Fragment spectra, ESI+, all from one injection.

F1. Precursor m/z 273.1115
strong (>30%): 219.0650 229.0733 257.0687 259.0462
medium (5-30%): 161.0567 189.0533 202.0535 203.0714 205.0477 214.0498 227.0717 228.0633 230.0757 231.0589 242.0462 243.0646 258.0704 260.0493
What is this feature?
The ion is C16H17O4+. This scan alone may not settle the call. It comes off at 5.3 min.

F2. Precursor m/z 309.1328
strong (>30%): 161.0600 [C10H9O2+ (loss of C6H12O4)] 219.0647 [C12H11O4+ (loss of C4H10O2)]
medium (5-30%): 220.0681
weak (<5%): 105.0711 133.0641 [C9H9O+ (loss of C7H12O5)] 162.0621 177.0523 189.0540 [C11H9O3+ (loss of C5H12O3)] 191.0695 205.0472 207.0659 221.0706 231.0618 273.1118
Which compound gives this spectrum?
Tentatively Isomexoticin, COc1cc(OC)c2ccc(=O)oc2c1CC(O)C(C)(C)O (C16H20O6, [M+H]+). It comes off at 4.7 min.
Possible structures for C16H20O6 [M+H]+ (probability): Isomexoticin, COc1cc(OC)c2ccc(=O)oc2c1CC(O)C(C)(C)O (0.61); none of these (0.39)

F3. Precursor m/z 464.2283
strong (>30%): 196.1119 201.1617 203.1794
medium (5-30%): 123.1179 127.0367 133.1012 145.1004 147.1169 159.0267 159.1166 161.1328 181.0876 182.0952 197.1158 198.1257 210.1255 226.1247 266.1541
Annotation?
Fragments with one fitting formula: 161.1328 C12H17+, 159.1166 C12H15+, 147.1169 C11H15+, 133.1012 C10H13+. No formula scored well. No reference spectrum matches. It comes off at 4.8 min.

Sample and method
Source given for the study: food metagenome
MS platform: maXis
Preparation in this study: Standard ethanol extraction; C18 reversed-phase UHPLC; Bruker maXis Impact QTOF, positive polarity data-dependent LC-MS/MS.
Study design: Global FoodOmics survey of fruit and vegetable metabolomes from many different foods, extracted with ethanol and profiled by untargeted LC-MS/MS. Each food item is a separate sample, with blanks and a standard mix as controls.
Method: dilution 5x
Extract: ethanol
Material: polluted orange outer skin, washed (unexposed to air)
Data set: GFOP - Food - Plate16 fruit/veg
Accession: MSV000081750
